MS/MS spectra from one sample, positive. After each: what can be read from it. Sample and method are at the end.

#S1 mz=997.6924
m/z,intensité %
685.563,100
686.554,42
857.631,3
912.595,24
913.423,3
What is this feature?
Tentative composition C57H98NaO12+. Retention 36.1 min.
Peak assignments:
685.563: C40H77O8+
912.595: C51H85NaO12+•

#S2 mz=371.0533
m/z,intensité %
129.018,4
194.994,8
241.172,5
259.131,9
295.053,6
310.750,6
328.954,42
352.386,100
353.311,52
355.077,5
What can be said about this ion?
Likely metal adduct ion. A better scan would help confirm this. Confidence 0.76. Retention 36.2 min.

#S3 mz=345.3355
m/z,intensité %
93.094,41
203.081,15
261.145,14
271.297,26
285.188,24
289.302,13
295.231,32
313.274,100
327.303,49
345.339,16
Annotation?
Tentative composition C21H45O3+. A better scan would help confirm this. Some main peaks are unassigned, so the spectrum may be mixed. Retention 36.2 min.

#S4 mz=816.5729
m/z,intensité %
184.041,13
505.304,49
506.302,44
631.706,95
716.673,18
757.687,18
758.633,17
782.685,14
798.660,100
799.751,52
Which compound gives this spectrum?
Tentative composition C44H83NO10P+. A better scan would help confirm this. Some main peaks are unassigned, so the spectrum may be mixed. Retention 36.4 min.

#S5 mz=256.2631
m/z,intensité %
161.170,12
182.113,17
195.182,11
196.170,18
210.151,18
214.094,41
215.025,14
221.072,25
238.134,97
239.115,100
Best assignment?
Tentative composition C16H34NO+. Some main peaks are unassigned, so the spectrum may be mixed. Retention 36.5 min.

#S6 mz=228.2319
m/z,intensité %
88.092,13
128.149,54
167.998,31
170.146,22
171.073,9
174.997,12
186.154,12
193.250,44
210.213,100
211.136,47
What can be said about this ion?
Tentative composition C14H30NO+. A better scan would help confirm this. Some main peaks are unassigned, so the spectrum may be mixed. Retention 36.5 min.

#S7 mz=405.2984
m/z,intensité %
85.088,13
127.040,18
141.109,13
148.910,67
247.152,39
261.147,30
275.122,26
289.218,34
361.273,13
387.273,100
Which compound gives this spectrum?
Tentative composition C25H41O4+. A better scan would help confirm this. Some main peaks are unassigned, so the spectrum may be mixed. Retention 36.5 min.

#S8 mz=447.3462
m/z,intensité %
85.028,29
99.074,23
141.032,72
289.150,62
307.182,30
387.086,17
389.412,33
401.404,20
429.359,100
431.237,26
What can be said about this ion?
Tentative composition C28H47O4+. Some main peaks are unassigned, so the spectrum may be mixed. Retention 36.5 min.

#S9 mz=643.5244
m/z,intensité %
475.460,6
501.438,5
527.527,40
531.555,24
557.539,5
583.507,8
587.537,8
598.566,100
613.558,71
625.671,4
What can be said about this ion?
Likely inorganic or metal-containing ion. Confidence 0.80. Retention 36.7 min.

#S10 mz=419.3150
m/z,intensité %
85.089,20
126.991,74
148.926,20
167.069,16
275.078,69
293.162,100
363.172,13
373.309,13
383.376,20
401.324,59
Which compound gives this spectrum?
Ion formula C26H43O4+; adduct and structure open. A better scan would help confirm this. Some main peaks are unassigned, so the spectrum may be mixed. Retention 36.7 min.

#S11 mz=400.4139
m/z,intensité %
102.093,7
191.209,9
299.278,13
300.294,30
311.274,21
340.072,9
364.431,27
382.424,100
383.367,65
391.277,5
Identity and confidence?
Tentative composition C25H54NO2+. A better scan would help confirm this. Retention 36.8 min.

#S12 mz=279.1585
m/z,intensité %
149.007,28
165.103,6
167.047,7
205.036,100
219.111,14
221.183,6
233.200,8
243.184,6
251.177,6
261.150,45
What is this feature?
Tentative composition C16H23O4+. Some main peaks are unassigned, so the spectrum may be mixed. Retention 36.8 min.

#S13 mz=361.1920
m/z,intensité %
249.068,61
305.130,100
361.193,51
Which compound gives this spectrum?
Tentative composition C21H30O3P+. Confidence 0.63. Retention 37.0 min.
Peak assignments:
249.068: C13H14O3P+
305.130: C17H22O3P+ loss of C4H8
361.193: C21H30O3P+ (precursor)
Ranked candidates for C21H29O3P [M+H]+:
CC(C)(C)c1ccc(OP(C)(=O)Oc2ccc(C(C)(C)C)cc2)cc1: 0.19
CC(C)(C)c1ccccc1OP(C)(=O)Oc1ccccc1C(C)(C)C (in silico): 0.03
none of these: 0.78

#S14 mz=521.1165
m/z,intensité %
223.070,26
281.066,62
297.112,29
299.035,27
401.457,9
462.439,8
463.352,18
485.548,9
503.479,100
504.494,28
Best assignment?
Likely siloxane background ion. A better scan would help confirm this. Confidence 0.93. Retention 37.6 min.

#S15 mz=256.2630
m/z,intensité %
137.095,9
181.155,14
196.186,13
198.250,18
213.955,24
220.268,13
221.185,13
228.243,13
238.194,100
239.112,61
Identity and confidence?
Tentative composition C16H34NO+. Some main peaks are unassigned, so the spectrum may be mixed. Retention 37.6 min.

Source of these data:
Organism: Homo sapiens
Mass spectrometer: LTQ Orbitrap Velos
Method: lipidomics, positive mode
Time: 0 hours
Treatment: mock infection
Material: Calu-3 2B4 cells
Study: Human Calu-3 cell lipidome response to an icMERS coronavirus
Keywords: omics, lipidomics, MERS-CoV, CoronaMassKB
